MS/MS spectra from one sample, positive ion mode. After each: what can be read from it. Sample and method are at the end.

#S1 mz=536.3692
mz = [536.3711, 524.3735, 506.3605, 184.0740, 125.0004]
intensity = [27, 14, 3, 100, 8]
assignment = ["C27H55NO7P+ precursor", "", "", "C5H15NO4P+", "C2H6O4P+"]
Interpretation: A weak lead: LPC 19:1, C27H54NO7P, [M+H]+. Confidence 0.53. It comes off at 132 s.

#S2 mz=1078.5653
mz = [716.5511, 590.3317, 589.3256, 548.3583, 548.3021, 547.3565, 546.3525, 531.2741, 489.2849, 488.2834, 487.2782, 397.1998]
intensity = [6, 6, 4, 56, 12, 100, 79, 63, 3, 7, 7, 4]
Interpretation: Tentative composition C66H80NO12+. Another ion of the same compound would help confirm this. Some main peaks are unassigned, so the spectrum may be mixed. It comes off at 134 s.

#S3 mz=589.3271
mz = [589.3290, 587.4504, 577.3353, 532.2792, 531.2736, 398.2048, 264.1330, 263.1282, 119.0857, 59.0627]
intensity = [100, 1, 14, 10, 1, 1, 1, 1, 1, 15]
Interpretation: Tentative composition C35H45N2O6+. Another ion of the same compound would help confirm this. It comes off at 128 s.

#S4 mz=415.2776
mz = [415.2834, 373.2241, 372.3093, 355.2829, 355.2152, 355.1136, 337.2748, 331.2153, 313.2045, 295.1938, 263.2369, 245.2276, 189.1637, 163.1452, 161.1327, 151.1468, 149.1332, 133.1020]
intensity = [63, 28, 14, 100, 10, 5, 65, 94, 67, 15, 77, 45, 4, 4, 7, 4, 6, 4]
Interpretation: Low-mass fragments fit 161.1327 C12H17+, 149.1332 C11H17+. It comes off at 135 s.

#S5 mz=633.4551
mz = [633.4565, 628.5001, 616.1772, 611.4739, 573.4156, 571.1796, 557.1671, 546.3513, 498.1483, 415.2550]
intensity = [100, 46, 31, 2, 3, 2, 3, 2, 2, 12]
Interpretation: Tentative composition C32H66NaO10+. Another ion of the same compound would help confirm this. It comes off at 138 s.

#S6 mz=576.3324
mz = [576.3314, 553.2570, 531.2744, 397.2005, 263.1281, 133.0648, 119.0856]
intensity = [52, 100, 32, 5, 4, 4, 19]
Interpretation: Neutral losses: C2H7N to 531.2744. Low-mass fragments fit 119.0856 C9H11+. It comes off at 132 s.

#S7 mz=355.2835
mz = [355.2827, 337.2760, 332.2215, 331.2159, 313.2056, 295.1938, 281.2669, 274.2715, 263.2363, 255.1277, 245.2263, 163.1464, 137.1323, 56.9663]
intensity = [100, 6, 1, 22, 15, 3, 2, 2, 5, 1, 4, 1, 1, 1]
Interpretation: Ion formula C19H40NaO4+; adduct and structure open. Another ion of the same compound would help confirm this. It comes off at 134 s.

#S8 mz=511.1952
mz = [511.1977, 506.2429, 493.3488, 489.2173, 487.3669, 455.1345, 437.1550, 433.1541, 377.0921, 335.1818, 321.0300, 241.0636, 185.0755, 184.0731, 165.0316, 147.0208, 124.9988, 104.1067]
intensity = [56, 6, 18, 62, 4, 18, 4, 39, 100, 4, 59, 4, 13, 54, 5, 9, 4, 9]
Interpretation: Neutral losses: C4H8 to 455.1345. Low-mass fragments fit 104.1067 C5H14NO+. It comes off at 127 s.

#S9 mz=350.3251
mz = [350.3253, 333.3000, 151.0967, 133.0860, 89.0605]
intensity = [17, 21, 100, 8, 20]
assignment = ["C19H44NO4+ precursor", "C19H41O4+ (loss of NH3)", "C6H15O4+", "", ""]
Interpretation: Likely 2-[2-(2-tridecoxyethoxy)ethoxy]ethanol, CCCCCCCCCCCCCOCCOCCOCCO or a close isomer (C19H40O4, [M+NH4]+). Likely class: Organooxygen compounds. Confidence 0.72. It comes off at 137 s.
Chance of each structure for C19H40O4 [M+NH4]+: 2-[2-(2-tridecoxyethoxy)ethoxy]ethanol, CCCCCCCCCCCCCOCCOCCOCCO, p=72%; not listed, p=28%

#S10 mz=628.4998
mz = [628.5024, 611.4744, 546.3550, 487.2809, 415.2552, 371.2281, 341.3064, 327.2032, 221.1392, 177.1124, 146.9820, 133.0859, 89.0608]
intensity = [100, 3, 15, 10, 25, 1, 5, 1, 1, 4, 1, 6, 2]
assignment = ["", "C32H67O10+ (loss of NH3)", "", "", "C18H39O10+", "C16H35O9+", "C21H41O3+", "", "C10H21O5+", "C8H17O4+", "", "C6H13O3+", "C4H9O2+"]
Interpretation: Ion C32H70NO10+, likely [M+NH4]+ of C32H66O10; structure open. Confidence 0.84. It comes off at 138 s.
Chance of each structure for C32H66O10 [M+NH4]+: CCCCCCCCCCCCCCOCCOCCOCCOCCOCCOCCOCCOCCOCCO, p=44%; CCCCCCCCCCCCC(C)OCCOCCOCCOCCOCCOCCOCCOCCOCCO (in silico), p=3%; not listed, p=53%

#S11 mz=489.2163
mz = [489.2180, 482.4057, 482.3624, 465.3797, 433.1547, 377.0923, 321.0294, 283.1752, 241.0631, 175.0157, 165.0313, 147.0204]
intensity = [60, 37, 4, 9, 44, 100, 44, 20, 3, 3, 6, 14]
assignment = ["C23H39O7P2+ precursor", "", "", "", "C19H31O7P2+ (loss of C4H8)", "C15H23O7P2+", "C11H15O7P2+", "", "", "", "C5H10O4P+", "C5H8O3P+"]
Interpretation: Tentative composition C23H39O7P2+. Another ion of the same compound would help confirm this. Confidence 0.75. It comes off at 130 s.

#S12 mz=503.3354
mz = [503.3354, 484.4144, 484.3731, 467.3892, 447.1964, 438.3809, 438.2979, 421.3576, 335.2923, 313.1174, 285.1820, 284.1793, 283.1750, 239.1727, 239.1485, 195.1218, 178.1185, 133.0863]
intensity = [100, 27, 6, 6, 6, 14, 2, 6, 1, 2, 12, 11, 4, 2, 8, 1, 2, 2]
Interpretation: Ion formula C28H48NaO6+; adduct and structure open. This scan alone may not settle the call. It comes off at 125 s.

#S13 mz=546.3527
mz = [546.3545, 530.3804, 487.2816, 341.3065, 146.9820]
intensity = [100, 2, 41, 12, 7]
assignment = ["C26H54NNaO7P+ precursor", "", "C23H45NaO7P+ (loss of C3H9N)", "C21H41O3+", "C2H5NaO4P+"]
Interpretation: Likely the lipid LPC 18:0 (C26H54NO7P, [M+Na]+). Confidence 0.74. It comes off at 138 s.

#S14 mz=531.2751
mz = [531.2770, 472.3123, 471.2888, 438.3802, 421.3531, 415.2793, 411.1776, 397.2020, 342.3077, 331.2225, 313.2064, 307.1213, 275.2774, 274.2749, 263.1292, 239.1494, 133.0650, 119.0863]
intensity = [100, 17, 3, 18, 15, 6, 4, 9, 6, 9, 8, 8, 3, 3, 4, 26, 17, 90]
assignment = ["C33H39O6+ precursor", "", "", "", "", "", "C24H27O6+", "C24H29O5+", "", "", "", "", "", "", "", "C10H23O6+", "C9H9O+", "C9H11+"]
Interpretation: Tentative composition C33H39O6+. Another ion of the same compound would help confirm this. Confidence 0.54. It comes off at 135 s.

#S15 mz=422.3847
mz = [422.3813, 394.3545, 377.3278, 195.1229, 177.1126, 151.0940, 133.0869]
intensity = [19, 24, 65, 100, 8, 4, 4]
assignment = ["C23H52NO5+ precursor", "", "C21H45O5+ (loss of C2H7N)", "C8H19O5+", "", "", ""]
Interpretation: Tentative composition C23H52NO5+. This spectrum alone may not be enough to confirm it. Confidence 0.52. It comes off at 129 s.
Chance of each structure for C23H48O5 [M+NH4]+: 2-[2-[2-(2-pentadecoxyethoxy)ethoxy]ethoxy]ethanol, CCCCCCCCCCCCCCCOCCOCCOCCOCCO, p=22%; not listed, p=78%

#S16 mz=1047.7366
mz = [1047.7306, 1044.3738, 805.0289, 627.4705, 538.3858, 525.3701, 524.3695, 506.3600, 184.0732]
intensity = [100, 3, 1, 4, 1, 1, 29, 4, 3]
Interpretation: Ion formula C52H109N2O14P2+; adduct and structure open. It comes off at 148 s.

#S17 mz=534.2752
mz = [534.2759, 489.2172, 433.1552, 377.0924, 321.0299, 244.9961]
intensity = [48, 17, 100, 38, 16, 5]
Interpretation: Candidate ion formulas, none certain: C29H41KN3O4+ (score 0.45, explains 94%). Neutral losses: C2H7N to 489.2172. It comes off at 131 s.

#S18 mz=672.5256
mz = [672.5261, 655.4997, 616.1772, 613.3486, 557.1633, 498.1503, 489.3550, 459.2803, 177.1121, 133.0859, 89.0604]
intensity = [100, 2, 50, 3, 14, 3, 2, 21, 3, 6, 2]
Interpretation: Ion C34H74NO11+, likely [M+NH4]+ of C34H70O11; structure open. It comes off at 136 s.

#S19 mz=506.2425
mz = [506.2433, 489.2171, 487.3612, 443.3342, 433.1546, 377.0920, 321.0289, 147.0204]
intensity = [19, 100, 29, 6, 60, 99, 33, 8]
assignment = ["C23H42NO7P2+ precursor", "C23H39O7P2+ (loss of NH3)", "", "", "C19H31O7P2+ (loss of C4H11N)", "C15H23O7P2+", "C11H15O7P2+", "C5H8O3P+"]
Interpretation: Ion C23H42NO7P2+, likely [M+NH4]+ of C23H38O7P2; structure open. Confidence 0.81. It comes off at 127 s.
Chance of each structure for C23H38O7P2 [M+NH4]+: CC(C)(C)c1cc(C(C)(C)C)c(OP2OCC3(CO2)COP(=O)(O)OC3)c(C(C)(C)C)c1 (in silico), p=18%; not listed, p=82%

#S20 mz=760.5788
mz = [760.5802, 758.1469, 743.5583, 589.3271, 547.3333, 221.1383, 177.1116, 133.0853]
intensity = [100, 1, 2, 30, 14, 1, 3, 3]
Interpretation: Tentative composition C38H82NO13+. It comes off at 129 s.

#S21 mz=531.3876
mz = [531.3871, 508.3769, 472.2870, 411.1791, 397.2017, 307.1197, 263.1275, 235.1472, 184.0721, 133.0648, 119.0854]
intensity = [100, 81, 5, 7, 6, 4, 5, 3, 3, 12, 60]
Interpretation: Tentative composition C27H56NaO8+. Another ion of the same compound would help confirm this. It comes off at 125 s.

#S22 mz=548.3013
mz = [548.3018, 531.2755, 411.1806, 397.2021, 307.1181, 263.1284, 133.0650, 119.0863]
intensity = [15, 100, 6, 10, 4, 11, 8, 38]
assignment = ["C33H42NO6+ precursor", "C33H39O6+ (loss of NH3)", "C24H27O6+", "C24H29O5+", "", "C15H19O4+", "C9H9O+", "C9H11+"]
Interpretation: Ion C33H42NO6+, likely [M+NH4]+ of C33H38O6; structure open. Confidence 0.90. It comes off at 128 s.

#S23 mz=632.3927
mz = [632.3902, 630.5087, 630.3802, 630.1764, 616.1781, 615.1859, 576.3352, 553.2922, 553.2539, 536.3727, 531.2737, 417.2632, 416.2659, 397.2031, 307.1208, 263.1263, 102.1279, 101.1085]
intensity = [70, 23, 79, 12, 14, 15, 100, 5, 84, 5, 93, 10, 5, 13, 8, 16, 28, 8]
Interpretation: Low-mass fragments fit 102.1279 C6H16N+, 101.1085 C5H13N2+. It comes off at 133 s.

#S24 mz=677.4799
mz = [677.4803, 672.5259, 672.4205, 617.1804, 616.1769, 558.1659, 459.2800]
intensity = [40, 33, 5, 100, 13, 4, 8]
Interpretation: Tentative composition C34H70NaO11+. Another ion of the same compound would help confirm this. Some main peaks are unassigned, so the spectrum may be mixed. It comes off at 136 s.

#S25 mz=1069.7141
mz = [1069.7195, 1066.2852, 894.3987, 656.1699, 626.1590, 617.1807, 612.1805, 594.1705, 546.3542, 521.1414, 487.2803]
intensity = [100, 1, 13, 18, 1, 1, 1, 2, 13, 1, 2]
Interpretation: Ion formula C52H108N2NaO14P2+; adduct and structure open. Another ion of the same compound would help confirm this. It comes off at 136 s.

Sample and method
Organism: Mus musculus
Treatment: maternal control diet, no BPA
Time: 10 months
Material: plasma
Title: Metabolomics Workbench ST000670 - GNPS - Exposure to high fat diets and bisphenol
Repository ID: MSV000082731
